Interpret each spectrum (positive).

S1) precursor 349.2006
[79.054, 1123] = C6H7+|[81.070, 1122] = C6H9+|[91.054, 1146] = C7H7+|[93.070, 1143] = C7H9+|[105.070, 2170] = C8H9+|[107.086, 1040] = C8H11+|[109.065, 1042] = C7H9O+|[117.070, 1245] = C9H9+|[119.086, 3076] = C9H11+|[121.065, 3252] = C8H9O+|[131.085, 1226] = C10H11+|[133.065, 1440] = C9H9O+|[135.080, 4558] = C9H11O+|[143.085, 1035] = C11H11+|[145.101, 3203] = C11H13+|[147.080, 2291] = C10H11O+|[151.075, 1381] = C9H11O2+|[155.085, 1185] = C12H11+|[158.073, 936]|[159.080, 2402] = C11H11O+|[161.096, 1060] = C11H13O+|[173.096, 4946] = C12H13O+|[181.101, 1730] = C14H13+|[185.096, 923] = C13H13O+|[199.112, 2671] = C14H15O+|[209.096, 10000]|[211.112, 1110]|[227.106, 1444].
Annotation?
C20H29O5+; most likely C20H28O5 as [M+H]+. No structure assigned. Retention time: 3.4 min.

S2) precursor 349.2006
[79.054, 1271] = C6H7+|[81.070, 1119] = C6H9+|[91.054, 1329] = C7H7+|[93.070, 1238] = C7H9+|[95.086, 1062] = C7H11+|[105.070, 1876] = C8H9+|[107.085, 1211] = C8H11+|[109.065, 1158] = C7H9O+|[117.070, 1212] = C9H9+|[119.085, 3596] = C9H11+|[121.065, 3501] = C8H9O+|[131.085, 1381] = C10H11+|[133.065, 1387] = C9H9O+|[135.080, 5278] = C9H11O+|[143.085, 1107] = C11H11+|[145.101, 3411] = C11H13+|[147.080, 2622] = C10H11O+|[151.075, 1472] = C9H11O2+|[155.085, 1436] = C12H11+|[159.080, 2610] = C11H11O+|[161.096, 1112] = C11H13O+|[173.096, 4875] = C12H13O+|[181.101, 1674] = C14H13+|[197.096, 1064]|[199.112, 3225] = C14H15O+|[209.096, 10000]|[211.112, 1290]|[227.107, 1821].
What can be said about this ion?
C20H29O5+; most likely C20H28O5 as [M+H]+. No structure assigned. Retention time: 3.3 min.

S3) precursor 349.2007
[71.049, 873] = C4H7O+|[95.086, 824] = C7H11+|[119.086, 1523] = C9H11+|[121.065, 2218] = C8H9O+|[131.086, 914] = C10H11+|[133.064, 978] = C9H9O+|[135.080, 4182] = C9H11O+|[145.101, 2283] = C11H13+|[147.080, 2172] = C10H11O+|[151.075, 1973] = C9H11O2+|[155.085, 815] = C12H11+|[159.080, 1980] = C11H11O+|[161.096, 1003] = C11H13O+|[173.096, 7124] = C12H13O+|[173.132, 1181] = C13H17+|[181.101, 990] = C14H13+|[185.096, 877] = C13H13O+|[187.112, 881] = C13H15O+|[197.096, 986]|[199.112, 3733] = C14H15O+|[209.096, 10000]|[211.112, 1830]|[213.127, 1104] = C15H17O+|[219.138, 963] = C14H19O2+|[225.127, 931]|[227.106, 2683]|[267.175, 1017]|[295.169, 1748] = C20H23O2+.
What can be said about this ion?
C20H29O5+; most likely C20H28O5 as [M+H]+. No structure assigned. Retention time: 3.3 min.

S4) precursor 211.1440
[53.039, 502] = C4H5+|[70.065, 10000] = C4H8N+|[71.069, 4624]|[72.045, 328]|[86.097, 481] = C5H12N+|[95.049, 1210] = C6H7O+|[105.045, 1032] = C6H5N2+|[114.092, 516] = C6H12NO+|[115.095, 1080]|[139.132, 1030]|[141.000, 1528]|[156.158, 390]|[184.152, 1184]|[188.926, 437].
What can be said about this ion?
[M+H]+ of C11H18N2O2; a weak lead is Cyclo(proline-leucine), CC(C)CC1NC(=O)C2CCCN2C1=O or something close to it. Class: Carboxylic acids and derivatives. Retention time: 1.2 min.
Candidates for C11H18N2O2 [M+H]+, with the chance of each: Cyclo(proline-leucine), CC(C)CC1NC(=O)C2CCCN2C1=O, p=69% | none of these, p=31%

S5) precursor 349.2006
[71.049, 902] = C4H7O+|[95.086, 991] = C7H11+|[105.070, 833] = C8H9+|[119.086, 1923] = C9H11+|[121.065, 2385] = C8H9O+|[131.085, 793] = C10H11+|[133.064, 780] = C9H9O+|[135.080, 3586] = C9H11O+|[145.101, 2019] = C11H13+|[147.080, 2192] = C10H11O+|[151.075, 2505] = C9H11O2+|[159.080, 2073] = C11H11O+|[161.096, 923] = C11H13O+|[173.096, 7192] = C12H13O+|[173.132, 1196] = C13H17+|[175.112, 762] = C12H15O+|[181.101, 1094] = C14H13+|[197.096, 818]|[199.111, 3247] = C14H15O+|[201.128, 751] = C14H17O+|[209.096, 10000]|[211.111, 1456]|[213.127, 1245] = C15H17O+|[219.138, 755] = C14H19O2+|[225.126, 955]|[227.106, 2786]|[267.173, 970]|[295.169, 2069] = C20H23O2+.
Which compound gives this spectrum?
C20H29O5+; most likely C20H28O5 as [M+H]+. No structure assigned. Retention time: 3.4 min.

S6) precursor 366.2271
[95.085, 657] = C7H11+|[107.085, 507] = C8H11+|[109.065, 840] = C7H9O+|[119.086, 1831] = C9H11+|[121.065, 2700] = C8H9O+|[131.085, 594] = C10H11+|[135.080, 3491] = C9H11O+|[145.101, 1718] = C11H13+|[147.081, 2025] = C10H11O+|[151.076, 1753] = C9H11O2+|[155.085, 793] = C12H11+|[158.072, 657]|[159.081, 842] = C11H11O+|[161.096, 657] = C11H13O+|[171.116, 665] = C13H15+|[173.096, 4167] = C12H13O+|[173.132, 600] = C13H17+|[175.111, 490] = C12H15O+|[181.102, 1865] = C14H13+|[193.100, 530] = C15H13+|[197.096, 534] = C14H13O+|[199.111, 3394] = C14H15O+|[209.096, 10000]|[211.111, 866]|[213.127, 781]|[227.106, 1054]|[279.194, 478]|[295.169, 701] = C20H23O2+.
Annotation?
C20H32NO5+; most likely C20H28O5 as [M+NH4]+. No structure assigned. Retention time: 3.3 min.

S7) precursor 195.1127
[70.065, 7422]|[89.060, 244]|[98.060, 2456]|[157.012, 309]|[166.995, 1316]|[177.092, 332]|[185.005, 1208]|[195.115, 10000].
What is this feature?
Tentative formulas, best first: C10H15N2O2+ (53% of fragment height). If C10H15N2O2+: main product ions: 98.060 C5H8NO+, 70.065 C4H8N+. Retention time: 0.5 min.

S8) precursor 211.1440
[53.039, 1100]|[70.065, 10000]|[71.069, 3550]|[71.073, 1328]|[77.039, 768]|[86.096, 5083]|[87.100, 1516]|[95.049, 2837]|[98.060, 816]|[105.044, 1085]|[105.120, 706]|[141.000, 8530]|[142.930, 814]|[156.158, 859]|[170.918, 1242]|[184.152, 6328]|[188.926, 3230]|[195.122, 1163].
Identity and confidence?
Ion formula C11H19N2O2+; adduct and structure open. Much of the strong signal is not assigned to this ion. Retention time: 1.1 min.

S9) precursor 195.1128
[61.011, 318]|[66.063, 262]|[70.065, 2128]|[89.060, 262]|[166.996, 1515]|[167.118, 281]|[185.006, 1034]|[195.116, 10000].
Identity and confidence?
Neutral losses: CO to 167.118. Low-mass fragments fit 167.118 C9H15N2O+, 89.060 C4H9O2+, 70.065 C4H8N+. Possible markers: 70.065 (proline immonium). Retention time: 0.6 min.

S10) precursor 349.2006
[79.054, 1158] = C6H7+|[81.070, 980] = C6H9+|[91.054, 1257] = C7H7+|[93.070, 1181] = C7H9+|[95.086, 1060] = C7H11+|[105.070, 1765] = C8H9+|[107.085, 1260] = C8H11+|[109.065, 939] = C7H9O+|[117.070, 1035] = C9H9+|[119.085, 3569] = C9H11+|[121.065, 3289] = C8H9O+|[131.086, 1166] = C10H11+|[133.065, 1295] = C9H9O+|[135.080, 4846] = C9H11O+|[143.085, 959] = C11H11+|[145.101, 3047] = C11H13+|[147.080, 2754] = C10H11O+|[151.076, 1404] = C9H11O2+|[155.085, 1349] = C12H11+|[159.080, 2737] = C11H11O+|[171.116, 952] = C13H15+|[173.096, 4973] = C12H13O+|[181.101, 1720] = C14H13+|[197.096, 1026]|[199.112, 3242] = C14H15O+|[209.096, 10000]|[211.112, 1460]|[227.107, 1469].
Identity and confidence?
C20H29O5+; most likely C20H28O5 as [M+H]+. No structure assigned. Retention time: 3.3 min.

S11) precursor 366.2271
[105.070, 793] = C8H9+|[109.065, 673] = C7H9O+|[119.085, 1273] = C9H11+|[121.065, 2578] = C8H9O+|[131.827, 622]|[133.066, 803] = C9H9O+|[135.081, 3235] = C9H11O+|[143.086, 701] = C11H11+|[145.101, 3176] = C11H13+|[147.080, 3142] = C10H11O+|[151.075, 842] = C9H11O2+|[159.081, 1163] = C11H11O+|[173.096, 5259] = C12H13O+|[181.102, 793] = C14H13+|[199.111, 3401] = C14H15O+|[201.126, 552]|[209.096, 10000]|[227.106, 1213]|[236.090, 648]|[280.128, 666].
Identity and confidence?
C20H32NO5+; most likely C20H28O5 as [M+NH4]+. No structure assigned. Retention time: 3.3 min.

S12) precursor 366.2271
[59.084, 517]|[71.049, 1019] = C4H7O+|[99.080, 628] = C6H11O+|[119.085, 883] = C9H11+|[121.064, 2177] = C8H9O+|[135.081, 3064] = C9H11O+|[145.101, 1257] = C11H13+|[147.081, 833] = C10H11O+|[149.096, 717] = C10H13O+|[151.075, 2849] = C9H11O2+|[159.080, 1102] = C11H11O+|[161.095, 608]|[173.096, 10000] = C12H13O+|[173.132, 967] = C13H17+|[177.128, 654] = C12H17O+|[195.117, 633] = C15H15+|[199.111, 3223] = C14H15O+|[209.096, 9937]|[211.111, 2261]|[213.126, 894]|[219.136, 739]|[223.113, 658]|[225.126, 892]|[227.106, 4194]|[267.174, 2109] = C19H23O+|[277.157, 701]|[295.169, 5488] = C20H23O2+|[313.177, 1219].
What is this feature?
C20H32NO5+; most likely C20H28O5 as [M+NH4]+. No structure assigned. Retention time: 3.3 min.
Candidates for C20H28O5 [M+NH4]+, with the chance of each: CC(=CCCc1ccoc1)C1CC=C(CCC(O)C(C)(C)O)C(=O)O1 (in silico), p=15% | none of these, p=85%

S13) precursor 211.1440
[62.043, 199]|[69.936, 240]|[70.065, 3513] = C4H8N+|[106.844, 279]|[151.075, 414] = C9H11O2+|[166.086, 210] = C9H12NO2+|[183.149, 368] = C10H19N2O+|[211.144, 10000] = C11H19N2O2+ precursor.
Identity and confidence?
[M+H]+ of C11H18N2O2; a weak lead is Cyclo(proline-leucine), CC(C)CC1NC(=O)C2CCCN2C1=O or something close to it. Class: Carboxylic acids and derivatives. Retention time: 1.6 min.
Candidates for C11H18N2O2 [M+H]+, with the chance of each: Cyclo(proline-leucine), CC(C)CC1NC(=O)C2CCCN2C1=O, p=55% | none of these, p=45%

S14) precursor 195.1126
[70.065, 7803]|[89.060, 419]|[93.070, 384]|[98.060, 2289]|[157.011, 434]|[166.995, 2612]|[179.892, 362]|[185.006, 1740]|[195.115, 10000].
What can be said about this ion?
Low-mass fragments fit 98.060 C5H8NO+, 89.060 C4H9O2+, 70.065 C4H8N+. Possible markers: 70.065 (proline immonium). Retention time: 0.6 min.

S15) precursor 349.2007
[71.049, 1154] = C4H7O+|[81.070, 546] = C6H9+|[93.070, 1207] = C7H9+|[95.085, 633] = C7H11+|[99.080, 626] = C6H11O+|[113.096, 524] = C7H13O+|[119.085, 1913] = C9H11+|[121.064, 2632] = C8H9O+|[135.081, 3369] = C9H11O+|[145.101, 2380] = C11H13+|[147.080, 1639] = C10H11O+|[151.075, 2036] = C9H11O2+|[155.086, 539] = C12H11+|[159.080, 1750] = C11H11O+|[173.096, 7930] = C12H13O+|[173.132, 652] = C13H17+|[181.101, 1161] = C14H13+|[185.097, 515] = C13H13O+|[197.096, 643]|[199.112, 4253] = C14H15O+|[209.096, 10000]|[211.111, 1763]|[213.127, 527] = C15H17O+|[223.111, 583]|[225.127, 1204]|[227.107, 2413]|[267.174, 706] = C19H23O+|[295.169, 1714] = C20H23O2+.
Annotation?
C20H29O5+; most likely C20H28O5 as [M+H]+. No structure assigned. Retention time: 3.3 min.

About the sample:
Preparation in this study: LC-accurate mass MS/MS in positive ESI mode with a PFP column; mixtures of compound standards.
Sample metadata: material: mixture of reference compounds (metabolites and exposome chemicals); run type: standard; method: positive ESI, PFP column
Study: 2022 CASMI Contest - Raw Data
Tags: CASMI Metabolomics
Repository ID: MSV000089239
